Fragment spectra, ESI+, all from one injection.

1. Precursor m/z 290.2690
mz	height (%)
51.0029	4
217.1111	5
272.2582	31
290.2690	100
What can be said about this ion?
Likely formula C16H35NO3 ([M+H]+, ion C16H36NO3+). RT = 604 s.
Peaks: 272.2582 = C16H34NO2+; 290.2690 = C16H36NO3+ precursor

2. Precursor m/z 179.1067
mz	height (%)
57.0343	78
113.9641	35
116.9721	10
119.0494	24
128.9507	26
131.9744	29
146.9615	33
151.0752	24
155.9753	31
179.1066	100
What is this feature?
Likely formula C11H14O2 ([M+H]+, ion C11H15O2+). RT = 624 s

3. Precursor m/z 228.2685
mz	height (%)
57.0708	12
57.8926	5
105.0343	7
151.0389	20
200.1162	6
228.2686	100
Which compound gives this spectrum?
Ion formula C15H34N+; adduct and structure open. RT = 630 s

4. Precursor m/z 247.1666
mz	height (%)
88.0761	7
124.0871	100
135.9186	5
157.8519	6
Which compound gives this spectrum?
Ion formula C12H19N6+; adduct and structure open. This scan alone may not settle the call. RT = 622 s.
Peaks: 124.0871 = C6H10N3+

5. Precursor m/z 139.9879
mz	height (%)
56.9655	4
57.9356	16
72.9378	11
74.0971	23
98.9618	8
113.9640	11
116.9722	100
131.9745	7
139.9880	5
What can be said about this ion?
Reads as inorganic or metal-containing ion. RT = 622 s

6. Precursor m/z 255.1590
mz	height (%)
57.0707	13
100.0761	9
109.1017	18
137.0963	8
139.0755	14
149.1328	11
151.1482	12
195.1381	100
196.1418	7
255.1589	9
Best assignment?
Likely formula C14H22O4 ([M+H]+, ion C14H23O4+). RT = 619 s.
Peaks: 57.0707 = C4H9+; 109.1017 = C8H13+; 137.0963 = C9H13O+; 139.0755 = C8H11O2+; 149.1328 = C11H17+; 151.1482 = C11H19+; 195.1381 = C12H19O2+; 255.1589 = C14H23O4+ precursor

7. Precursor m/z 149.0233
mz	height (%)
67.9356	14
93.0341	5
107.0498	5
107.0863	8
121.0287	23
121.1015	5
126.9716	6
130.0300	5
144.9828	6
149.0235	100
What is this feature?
Best ion formula, uncertain: C8H5O3+. RT = 618 s

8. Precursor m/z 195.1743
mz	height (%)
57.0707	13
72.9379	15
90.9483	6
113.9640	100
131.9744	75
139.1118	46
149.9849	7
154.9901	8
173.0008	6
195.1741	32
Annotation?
Ion formula C13H23O+; adduct and structure open. This scan alone may not settle the call. Much of the strong signal is not assigned to this ion. RT = 633 s

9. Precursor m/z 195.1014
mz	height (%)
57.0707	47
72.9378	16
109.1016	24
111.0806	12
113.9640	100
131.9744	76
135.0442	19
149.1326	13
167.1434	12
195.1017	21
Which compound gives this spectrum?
Likely formula C11H14O3 ([M+H]+, ion C11H15O3+). Much of the strong signal is not assigned to this ion. RT = 619 s

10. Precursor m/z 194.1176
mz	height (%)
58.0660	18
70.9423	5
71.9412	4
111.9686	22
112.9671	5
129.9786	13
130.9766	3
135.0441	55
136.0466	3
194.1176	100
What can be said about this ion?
Likely formula C11H16NO2 ([M]+, ion C11H16NO2+). RT = 622 s.
Peaks: 58.0660 = C3H8N+; 135.0441 = C8H7O2+; 194.1176 = C11H16NO2+ precursor
Ranked candidates for C11H16NO2 [M]+: (4-carboxyphenyl)methyl-trimethylazanium, C[N+](C)(C)Cc1ccc(C(=O)O)cc1 0.32; none of these 0.68

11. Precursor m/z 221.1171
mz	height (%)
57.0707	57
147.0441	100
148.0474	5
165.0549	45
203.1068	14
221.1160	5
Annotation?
Tentatively 3-(3-tert-butyl-4-hydroxyphenyl)prop-2-enoic acid, CC(C)(C)c1cc(C=CC(=O)O)ccc1O or a related isomer (C13H16O3, [M+H]+). Class: Cinnamic acids and derivatives. RT = 628 s.
Peaks: 57.0707 = C4H9+; 147.0441 = C9H7O2+; 165.0549 = C9H9O3+; 203.1068 = C13H15O2+; 221.1160 = C13H17O3+ precursor
Ranked candidates for C13H16O3 [M+H]+: 3-(3-tert-butyl-4-hydroxyphenyl)prop-2-enoic acid, CC(C)(C)c1cc(C=CC(=O)O)ccc1O 0.29; 3-(4-butoxyphenyl)prop-2-enoic acid, CCCCOc1ccc(C=CC(=O)O)cc1 0.06; 3-(5-tert-butyl-2-hydroxyphenyl)prop-2-enoic acid, CC(C)(C)c1ccc(O)c(C=CC(=O)O)c1 0.05; 3-[4-(2-methylpropoxy)phenyl]prop-2-enoic acid, CC(C)COc1ccc(C=CC(=O)O)cc1 0.04; none of these 0.56

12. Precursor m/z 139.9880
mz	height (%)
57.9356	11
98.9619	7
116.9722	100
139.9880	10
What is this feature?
Reads as inorganic or metal-containing ion. RT = 686 s

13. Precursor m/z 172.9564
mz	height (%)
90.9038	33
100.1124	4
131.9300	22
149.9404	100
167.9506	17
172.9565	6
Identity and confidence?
Reads as inorganic or metal-containing ion. RT = 627 s

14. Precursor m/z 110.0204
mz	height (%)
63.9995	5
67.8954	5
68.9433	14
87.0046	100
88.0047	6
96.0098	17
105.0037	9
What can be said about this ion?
Likely magnesium adduct ion: MgC2H4N3O+. RT = 569 s

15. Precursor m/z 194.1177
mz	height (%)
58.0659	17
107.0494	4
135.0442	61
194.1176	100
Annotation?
Tentatively (4-carboxyphenyl)methyl-trimethylazanium, C[N+](C)(C)Cc1ccc(C(=O)O)cc1 or a related isomer (C11H16NO2, [M]+). RT = 561 s.
Peaks: 58.0659 = C3H8N+; 107.0494 = C7H7O+; 135.0442 = C8H7O2+; 194.1176 = C11H16NO2+ precursor
Ranked candidates for C11H16NO2 [M]+: (4-carboxyphenyl)methyl-trimethylazanium, C[N+](C)(C)Cc1ccc(C(=O)O)cc1 0.35; (3-carboxyphenyl)methyl-trimethylazanium, C[N+](C)(C)Cc1cccc(C(=O)O)c1 0.06; none of these 0.59

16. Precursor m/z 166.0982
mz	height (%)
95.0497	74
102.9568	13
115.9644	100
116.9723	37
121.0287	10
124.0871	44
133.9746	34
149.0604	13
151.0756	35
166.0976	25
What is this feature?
Likely formula C8H11N3O ([M+H]+, ion C8H12N3O+). Much of the strong signal is not assigned to this ion. RT = 627 s

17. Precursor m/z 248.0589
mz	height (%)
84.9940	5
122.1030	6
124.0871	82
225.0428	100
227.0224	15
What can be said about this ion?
Reads as siloxane background ion. RT = 620 s

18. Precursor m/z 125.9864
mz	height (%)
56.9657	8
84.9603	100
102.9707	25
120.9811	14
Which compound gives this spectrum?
Likely calcium adduct ion: CaC3H4NO2+. RT = 586 s

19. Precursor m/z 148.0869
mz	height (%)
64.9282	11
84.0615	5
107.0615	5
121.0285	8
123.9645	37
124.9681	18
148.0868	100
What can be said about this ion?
Best ion formula, uncertain: C8H10N3+. This scan alone may not settle the call. RT = 641 s

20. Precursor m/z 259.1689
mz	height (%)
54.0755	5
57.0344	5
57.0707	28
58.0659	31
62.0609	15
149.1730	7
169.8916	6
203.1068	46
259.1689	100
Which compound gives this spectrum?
Best ion formula, uncertain: C17H23O2+. This ion alone may not settle the call. RT = 629 s.
Peaks: 57.0344 = C3H5O+; 57.0707 = C4H9+; 203.1068 = C13H15O2+; 259.1689 = C17H23O2+ precursor

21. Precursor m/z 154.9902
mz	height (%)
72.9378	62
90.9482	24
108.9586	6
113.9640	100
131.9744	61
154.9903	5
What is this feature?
Reads as inorganic or metal-containing ion. RT = 629 s

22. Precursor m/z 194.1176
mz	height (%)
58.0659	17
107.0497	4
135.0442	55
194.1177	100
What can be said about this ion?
Tentatively (4-carboxyphenyl)methyl-trimethylazanium, C[N+](C)(C)Cc1ccc(C(=O)O)cc1 or a related isomer (C11H16NO2, [M]+). RT = 591 s.
Peaks: 58.0659 = C3H8N+; 107.0497 = C7H7O+; 135.0442 = C8H7O2+; 194.1177 = C11H16NO2+ precursor
Ranked candidates for C11H16NO2 [M]+: (4-carboxyphenyl)methyl-trimethylazanium, C[N+](C)(C)Cc1ccc(C(=O)O)cc1 0.35; (3-carboxyphenyl)methyl-trimethylazanium, C[N+](C)(C)Cc1cccc(C(=O)O)c1 0.06; none of these 0.59

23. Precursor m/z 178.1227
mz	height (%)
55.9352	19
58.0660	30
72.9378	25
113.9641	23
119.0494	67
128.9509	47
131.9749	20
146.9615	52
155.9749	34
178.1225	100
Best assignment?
Ion formula C11H16NO+; adduct and structure open. Much of the strong signal is not assigned to this ion. RT = 630 s

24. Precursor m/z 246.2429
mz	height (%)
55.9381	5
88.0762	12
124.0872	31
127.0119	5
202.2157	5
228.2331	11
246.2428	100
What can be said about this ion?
Ion formula C14H32NO2+; adduct and structure open. RT = 610 s

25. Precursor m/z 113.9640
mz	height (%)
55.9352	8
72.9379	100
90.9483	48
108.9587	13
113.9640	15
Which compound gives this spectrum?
Reads as inorganic or metal-containing ion. RT = 536 s

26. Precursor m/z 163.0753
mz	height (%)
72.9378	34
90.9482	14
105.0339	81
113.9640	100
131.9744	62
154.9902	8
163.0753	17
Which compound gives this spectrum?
Ion formula C10H11O2+; adduct and structure open. Much of the strong signal is not assigned to this ion. RT = 635 s

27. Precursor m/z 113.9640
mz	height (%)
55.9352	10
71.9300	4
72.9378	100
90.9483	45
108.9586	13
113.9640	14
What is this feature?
Reads as inorganic or metal-containing ion. RT = 566 s

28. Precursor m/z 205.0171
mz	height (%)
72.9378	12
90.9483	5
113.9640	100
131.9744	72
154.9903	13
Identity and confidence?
Reads as inorganic or metal-containing ion. RT = 624 s

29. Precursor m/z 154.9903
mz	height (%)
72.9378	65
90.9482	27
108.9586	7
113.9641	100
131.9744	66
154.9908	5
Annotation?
Reads as inorganic or metal-containing ion. RT = 598 s

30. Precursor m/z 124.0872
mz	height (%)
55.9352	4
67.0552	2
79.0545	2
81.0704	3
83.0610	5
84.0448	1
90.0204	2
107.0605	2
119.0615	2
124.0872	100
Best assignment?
Ion formula C6H10N3+; adduct and structure open. RT = 607 s

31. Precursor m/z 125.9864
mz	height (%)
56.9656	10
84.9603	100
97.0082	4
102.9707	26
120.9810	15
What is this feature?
Likely calcium adduct ion: CaC3H4NO2+. RT = 556 s

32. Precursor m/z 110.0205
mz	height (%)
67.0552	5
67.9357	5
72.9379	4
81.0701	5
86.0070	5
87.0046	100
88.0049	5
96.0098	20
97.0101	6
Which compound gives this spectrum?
Likely magnesium adduct ion: MgC2H4N3O+. This scan alone may not settle the call. RT = 600 s

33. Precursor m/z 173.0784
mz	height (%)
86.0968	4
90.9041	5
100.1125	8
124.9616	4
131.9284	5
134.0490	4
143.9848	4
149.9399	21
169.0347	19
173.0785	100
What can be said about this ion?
No confident match or formula. RT = 640 s

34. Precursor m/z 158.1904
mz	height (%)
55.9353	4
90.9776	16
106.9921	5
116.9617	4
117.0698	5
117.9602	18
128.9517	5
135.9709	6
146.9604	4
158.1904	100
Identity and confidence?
Best ion formula, uncertain: C10H24N+. RT = 608 s

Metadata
Source given for the study: Rattus norvegicus
Acquired on: Q Exactive
Method: wash method
Project: ONR Primary - Stool and Plasma
Repository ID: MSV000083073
